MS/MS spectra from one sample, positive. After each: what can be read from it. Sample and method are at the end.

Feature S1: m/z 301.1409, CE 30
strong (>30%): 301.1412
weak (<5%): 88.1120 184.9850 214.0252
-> Best ion formula, uncertain: C16H22NaO4+. A better scan would help confirm this. RT = 12.1 min

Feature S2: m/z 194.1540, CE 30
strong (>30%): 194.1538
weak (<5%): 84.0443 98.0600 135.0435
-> Ion formula C12H20NO+; adduct and structure open. A better scan would help confirm this. RT = 12.1 min

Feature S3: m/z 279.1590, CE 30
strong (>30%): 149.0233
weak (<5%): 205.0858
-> [M+H]+ of C16H22O4; a weak lead is Dibutyl phthalate, CCCCOC(=O)c1ccccc1C(=O)OCCCC or something close to it. Class: Benzene and substituted derivatives. RT = 12.1 min.
Possible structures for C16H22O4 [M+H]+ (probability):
- Dibutyl phthalate, CCCCOC(=O)c1ccccc1C(=O)OCCCC, p=0.44
- Diisobutyl phthalate, CC(C)COC(=O)c1ccccc1C(=O)OCC(C)C, p=0.06
- Octyl hydrogen phthalate, CCCCCCCCOC(=O)c1ccccc1C(=O)O, p=0.05
- not listed, p=0.45

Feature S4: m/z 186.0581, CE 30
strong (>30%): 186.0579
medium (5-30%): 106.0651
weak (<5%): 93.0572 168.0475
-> Mass differences fit H2O to 168.0475. Best ion formula, uncertain: C8H12NO2S+. The call may need more than this one scan. RT = 12.0 min

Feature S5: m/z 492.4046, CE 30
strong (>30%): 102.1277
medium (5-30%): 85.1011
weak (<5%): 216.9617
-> Best ion formula, uncertain: C30H54NO4+. RT = 12.1 min

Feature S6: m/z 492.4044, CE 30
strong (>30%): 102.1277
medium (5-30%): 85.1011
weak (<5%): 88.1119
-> Best ion formula, uncertain: C30H54NO4+. RT = 12.1 min

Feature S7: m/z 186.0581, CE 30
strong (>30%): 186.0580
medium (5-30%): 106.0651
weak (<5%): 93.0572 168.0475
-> Mass differences fit H2O to 168.0475. Best ion formula, uncertain: C8H12NO2S+. The call may need more than this one scan. RT = 12.1 min

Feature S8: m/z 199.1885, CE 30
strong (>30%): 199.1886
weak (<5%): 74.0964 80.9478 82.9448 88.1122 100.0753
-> Low-mass fragments fit 88.1122 C5H14N+, 74.0964 C4H12N+. RT = 12.1 min

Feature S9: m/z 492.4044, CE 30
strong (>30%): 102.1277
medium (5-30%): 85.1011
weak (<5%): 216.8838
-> Peaks explained: 102.1277 C6H16N+, 85.1011 C6H13+. Best ion formula, uncertain: C30H54NO4+. RT = 12.0 min

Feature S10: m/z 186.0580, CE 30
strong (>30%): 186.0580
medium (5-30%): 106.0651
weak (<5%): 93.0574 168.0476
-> Mass differences fit H2O to 168.0476. Best ion formula, uncertain: C8H12NO2S+. The call may need more than this one scan. RT = 12.0 min

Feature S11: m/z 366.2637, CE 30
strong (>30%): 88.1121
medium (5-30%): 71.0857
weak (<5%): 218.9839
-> Best ion formula, uncertain: C21H36NO4+. RT = 12.0 min

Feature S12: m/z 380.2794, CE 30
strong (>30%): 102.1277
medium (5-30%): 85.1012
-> Best ion formula, uncertain: C22H38NO4+. RT = 12.0 min

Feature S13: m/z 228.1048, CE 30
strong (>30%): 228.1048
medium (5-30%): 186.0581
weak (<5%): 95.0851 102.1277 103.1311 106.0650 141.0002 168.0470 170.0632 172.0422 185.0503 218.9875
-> Mass differences fit C3H6 to 186.0581. Low-mass fragments fit 106.0650 C7H8N+, 102.1277 C6H16N+, 95.0851 C7H11+. Tentative formulas, best first: C11H18NO2S+ (76% of fragment height). RT = 12.0 min

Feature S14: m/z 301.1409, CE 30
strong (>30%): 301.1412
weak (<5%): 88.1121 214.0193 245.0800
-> Best ion formula, uncertain: C16H22NaO4+. A better scan would help confirm this. RT = 12.0 min

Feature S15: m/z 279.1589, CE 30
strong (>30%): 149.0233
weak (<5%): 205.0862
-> [M+H]+ of C16H22O4; a weak lead is Dibutyl phthalate, CCCCOC(=O)c1ccccc1C(=O)OCCCC or something close to it. Class: Benzene and substituted derivatives. RT = 12.0 min.
Possible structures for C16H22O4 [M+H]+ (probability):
- Dibutyl phthalate, CCCCOC(=O)c1ccccc1C(=O)OCCCC, p=0.44
- Diisobutyl phthalate, CC(C)COC(=O)c1ccccc1C(=O)OCC(C)C, p=0.05
- Octyl hydrogen phthalate, CCCCCCCCOC(=O)c1ccccc1C(=O)O, p=0.05
- not listed, p=0.46

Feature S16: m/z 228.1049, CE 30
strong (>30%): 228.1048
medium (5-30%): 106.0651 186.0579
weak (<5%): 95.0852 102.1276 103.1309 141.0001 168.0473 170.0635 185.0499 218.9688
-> Mass differences fit C3H6 to 186.0579. Low-mass fragments fit 106.0651 C7H8N+, 102.1276 C6H16N+. Tentative formulas, best first: C11H18NO2S+ (89% of fragment height). If right, neutral C11H17NO2S, [M+H]+. RT = 12.1 min

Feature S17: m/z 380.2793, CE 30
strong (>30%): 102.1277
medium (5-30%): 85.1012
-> Fragment formulas: 102.1277 C6H16N+, 85.1012 C6H13+. Best ion formula, uncertain: C22H38NO4+. RT = 12.1 min

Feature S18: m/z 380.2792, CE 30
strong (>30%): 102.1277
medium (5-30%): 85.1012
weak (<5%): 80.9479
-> Best ion formula, uncertain: C22H38NO4+. RT = 12.0 min

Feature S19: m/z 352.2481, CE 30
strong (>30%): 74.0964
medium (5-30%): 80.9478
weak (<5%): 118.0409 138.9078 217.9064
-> Best ion formula, uncertain: C20H34NO4+. RT = 12.0 min

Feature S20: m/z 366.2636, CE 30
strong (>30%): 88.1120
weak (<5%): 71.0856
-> Best ion formula, uncertain: C21H36NO4+. RT = 12.0 min

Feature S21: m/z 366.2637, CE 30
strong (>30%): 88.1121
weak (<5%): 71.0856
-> Fragments: 88.1121 C5H14N+, 71.0856 C5H11+. Best ion formula, uncertain: C21H36NO4+. RT = 12.1 min

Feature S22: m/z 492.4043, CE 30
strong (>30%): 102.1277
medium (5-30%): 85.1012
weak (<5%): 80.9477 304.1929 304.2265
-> Fragment formulas: 102.1277 C6H16N+, 85.1012 C6H13+. Best ion formula, uncertain: C30H54NO4+. RT = 12.0 min

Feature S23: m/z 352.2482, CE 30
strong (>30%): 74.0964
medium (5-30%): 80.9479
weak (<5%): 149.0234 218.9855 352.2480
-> Best ion formula, uncertain: C20H34NO4+. RT = 12.1 min

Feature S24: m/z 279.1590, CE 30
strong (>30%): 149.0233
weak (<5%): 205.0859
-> [M+H]+ of C16H22O4; a weak lead is Dibutyl phthalate, CCCCOC(=O)c1ccccc1C(=O)OCCCC or something close to it. Class: Benzene and substituted derivatives. RT = 12.0 min.
Possible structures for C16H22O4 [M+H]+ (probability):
- Dibutyl phthalate, CCCCOC(=O)c1ccccc1C(=O)OCCCC, p=0.44
- Diisobutyl phthalate, CC(C)COC(=O)c1ccccc1C(=O)OCC(C)C, p=0.06
- Octyl hydrogen phthalate, CCCCCCCCOC(=O)c1ccccc1C(=O)O, p=0.05
- not listed, p=0.45

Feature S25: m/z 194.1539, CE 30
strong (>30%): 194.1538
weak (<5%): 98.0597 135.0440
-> Best ion formula, uncertain: C12H20NO+. RT = 12.0 min

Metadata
Sample origin: Homo sapiens
Acquired on: Thermo Q Exactive HF hybrid Orbitrap
Mass range: lowmz
Treatment: fatty acid supplementation
Time: 6 days
Method: reversed phase C18, positive mode
Material: iPSC-derived cardiomyocytes
Genotype: HADHA mutant
Title: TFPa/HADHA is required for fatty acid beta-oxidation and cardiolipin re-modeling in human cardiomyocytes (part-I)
